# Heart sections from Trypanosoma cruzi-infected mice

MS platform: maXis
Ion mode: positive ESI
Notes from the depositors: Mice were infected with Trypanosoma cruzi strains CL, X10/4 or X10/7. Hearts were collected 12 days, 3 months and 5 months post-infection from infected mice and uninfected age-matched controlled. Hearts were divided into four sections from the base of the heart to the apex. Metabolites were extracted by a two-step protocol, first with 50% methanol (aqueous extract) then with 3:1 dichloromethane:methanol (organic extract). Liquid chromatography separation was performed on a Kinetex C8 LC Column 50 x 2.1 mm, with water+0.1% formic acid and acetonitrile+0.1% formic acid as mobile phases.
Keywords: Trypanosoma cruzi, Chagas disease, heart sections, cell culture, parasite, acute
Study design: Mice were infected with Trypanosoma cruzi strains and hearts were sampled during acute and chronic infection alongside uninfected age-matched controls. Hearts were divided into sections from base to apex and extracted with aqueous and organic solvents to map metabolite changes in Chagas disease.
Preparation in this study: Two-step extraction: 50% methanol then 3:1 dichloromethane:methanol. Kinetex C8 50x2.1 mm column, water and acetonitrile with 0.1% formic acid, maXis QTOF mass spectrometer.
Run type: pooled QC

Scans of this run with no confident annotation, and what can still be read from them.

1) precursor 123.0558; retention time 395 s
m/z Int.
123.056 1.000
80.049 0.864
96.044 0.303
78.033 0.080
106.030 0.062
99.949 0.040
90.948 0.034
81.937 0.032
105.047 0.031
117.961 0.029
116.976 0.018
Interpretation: [M+H]+ of C6H6N2O, probably Nicotinamide, NC(=O)c1cccnc1. Confidence 0.89.
Possible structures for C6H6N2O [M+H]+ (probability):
  Nicotinamide, NC(=O)c1cccnc1, p=0.89
  other, p=0.11
Peak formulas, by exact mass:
  78.033: C5H4N+ (loss of CH3NO)
  80.049: C5H6N+ (loss of HNCO)
  96.044: C5H6NO+ (loss of HCN)
  106.030: C6H4NO+ (loss of NH3)
  123.056: C6H7N2O+ (precursor)

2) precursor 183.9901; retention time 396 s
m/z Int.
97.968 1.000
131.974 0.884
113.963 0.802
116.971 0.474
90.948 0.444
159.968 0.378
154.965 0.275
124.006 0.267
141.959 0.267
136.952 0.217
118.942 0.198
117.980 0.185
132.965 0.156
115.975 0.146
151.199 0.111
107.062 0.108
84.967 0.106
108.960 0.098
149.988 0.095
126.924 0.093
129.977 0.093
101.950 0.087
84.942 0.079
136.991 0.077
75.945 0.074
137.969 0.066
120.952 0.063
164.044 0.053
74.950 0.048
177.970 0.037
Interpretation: Likely inorganic or metal-containing ion. Confidence 0.80.

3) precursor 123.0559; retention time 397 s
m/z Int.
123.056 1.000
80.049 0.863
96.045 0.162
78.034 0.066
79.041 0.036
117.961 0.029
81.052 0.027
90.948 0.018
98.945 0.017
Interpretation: [M+H]+ of C6H6N2O, probably Nicotinamide, NC(=O)c1cccnc1. Likely class: Pyridines and derivatives. Confidence 0.89.
Possible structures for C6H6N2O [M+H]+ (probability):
  Nicotinamide, NC(=O)c1cccnc1, p=0.89
  other, p=0.11
Peak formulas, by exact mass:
  78.034: C5H4N+ (loss of CH3NO)
  80.049: C5H6N+ (loss of HNCO)
  96.045: C5H6NO+ (loss of HCN)
  123.056: C6H7N2O+ (precursor)

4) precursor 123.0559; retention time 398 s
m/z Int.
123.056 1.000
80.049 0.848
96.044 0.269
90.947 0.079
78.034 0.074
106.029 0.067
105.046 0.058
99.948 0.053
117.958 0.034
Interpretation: [M+H]+ of C6H6N2O, probably Nicotinamide, NC(=O)c1cccnc1. Likely class: Pyridines and derivatives. Confidence 0.86.
Possible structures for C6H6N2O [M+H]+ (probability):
  Nicotinamide, NC(=O)c1cccnc1, p=0.86
  other, p=0.14
Peak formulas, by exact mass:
  78.034: C5H4N+ (loss of CH3NO)
  80.049: C5H6N+ (loss of HNCO)
  96.044: C5H6NO+ (loss of HCN)
  105.046: C6H5N2+ (loss of H2O)
  106.029: C6H4NO+ (loss of NH3)
  123.056: C6H7N2O+ (precursor)

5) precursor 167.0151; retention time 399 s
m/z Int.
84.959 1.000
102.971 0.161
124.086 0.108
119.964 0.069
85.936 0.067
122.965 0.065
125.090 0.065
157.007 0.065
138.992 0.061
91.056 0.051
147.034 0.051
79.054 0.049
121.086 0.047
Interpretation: Reads as calcium adduct ion (CaC5H7N2O2+). This scan alone may not settle the call. Confidence 0.75.

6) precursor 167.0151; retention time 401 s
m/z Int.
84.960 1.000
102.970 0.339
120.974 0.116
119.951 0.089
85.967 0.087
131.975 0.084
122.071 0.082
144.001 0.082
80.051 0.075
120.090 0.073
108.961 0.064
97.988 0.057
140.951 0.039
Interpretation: Likely inorganic or metal-containing ion. Confidence 0.80.

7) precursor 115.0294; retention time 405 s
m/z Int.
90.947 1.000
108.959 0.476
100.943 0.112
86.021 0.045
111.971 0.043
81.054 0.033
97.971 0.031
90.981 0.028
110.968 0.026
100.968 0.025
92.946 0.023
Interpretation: Likely inorganic or metal-containing ion. Confidence 0.80.

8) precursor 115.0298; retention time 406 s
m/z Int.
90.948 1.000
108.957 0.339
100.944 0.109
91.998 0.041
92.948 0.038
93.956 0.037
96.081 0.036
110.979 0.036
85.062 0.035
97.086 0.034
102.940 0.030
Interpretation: Likely inorganic or metal-containing ion. Confidence 0.80.

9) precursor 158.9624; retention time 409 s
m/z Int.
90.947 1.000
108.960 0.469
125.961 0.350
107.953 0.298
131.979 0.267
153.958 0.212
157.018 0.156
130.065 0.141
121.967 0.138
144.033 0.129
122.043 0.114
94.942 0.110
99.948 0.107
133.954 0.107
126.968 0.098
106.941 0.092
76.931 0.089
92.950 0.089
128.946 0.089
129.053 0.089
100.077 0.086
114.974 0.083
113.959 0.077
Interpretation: Likely inorganic or metal-containing ion. This scan alone may not settle the call. Confidence 0.76.

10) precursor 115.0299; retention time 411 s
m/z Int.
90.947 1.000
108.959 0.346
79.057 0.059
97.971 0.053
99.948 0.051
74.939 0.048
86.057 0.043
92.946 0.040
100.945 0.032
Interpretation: Likely inorganic or metal-containing ion. Confidence 0.80.

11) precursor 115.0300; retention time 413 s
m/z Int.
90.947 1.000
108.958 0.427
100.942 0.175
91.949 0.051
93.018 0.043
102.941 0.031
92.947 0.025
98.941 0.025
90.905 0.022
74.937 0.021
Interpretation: Likely inorganic or metal-containing ion. Confidence 0.80.

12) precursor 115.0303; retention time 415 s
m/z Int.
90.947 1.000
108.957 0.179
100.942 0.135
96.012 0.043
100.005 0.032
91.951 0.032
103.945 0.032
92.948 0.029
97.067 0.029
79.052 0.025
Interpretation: Likely inorganic or metal-containing ion. Confidence 0.80.

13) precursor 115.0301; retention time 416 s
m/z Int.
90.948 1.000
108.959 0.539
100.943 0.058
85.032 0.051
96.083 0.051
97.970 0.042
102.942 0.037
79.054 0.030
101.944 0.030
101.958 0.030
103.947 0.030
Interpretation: Likely inorganic or metal-containing ion. Confidence 0.80.

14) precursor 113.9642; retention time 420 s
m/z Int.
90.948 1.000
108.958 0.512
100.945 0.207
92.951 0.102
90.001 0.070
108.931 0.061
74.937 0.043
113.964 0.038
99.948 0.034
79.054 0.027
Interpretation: Likely inorganic or metal-containing ion. Confidence 0.80.

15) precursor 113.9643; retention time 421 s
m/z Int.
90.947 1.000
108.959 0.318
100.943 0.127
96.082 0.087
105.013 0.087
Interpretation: Reads as iron adduct ion (FeC2H4NO+). Confidence 0.96.
